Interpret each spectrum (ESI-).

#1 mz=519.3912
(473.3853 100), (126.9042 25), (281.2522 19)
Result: Best ion formula, uncertain: C28H55O8-. Eluted at 552 s.
Annotated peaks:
  473.3853: C27H53O6- (CH2O2 lost)

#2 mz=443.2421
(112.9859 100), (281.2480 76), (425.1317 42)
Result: The ion is C26H35O6-. This scan alone may not settle the call. Much of the strong signal is not assigned to this ion. Eluted at 554 s.

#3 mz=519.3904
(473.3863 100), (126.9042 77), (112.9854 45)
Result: The ion is C28H55O8-. This scan alone may not settle the call. Much of the strong signal is not assigned to this ion. Eluted at 556 s.

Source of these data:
Organism: Asparagopsis taxiformis
MS platform: Bruker timsTOF
Sampling year: 2022
Material: gametophyte thalli
Time: Fall
This injection: site: Bat galim; month: 10
Study: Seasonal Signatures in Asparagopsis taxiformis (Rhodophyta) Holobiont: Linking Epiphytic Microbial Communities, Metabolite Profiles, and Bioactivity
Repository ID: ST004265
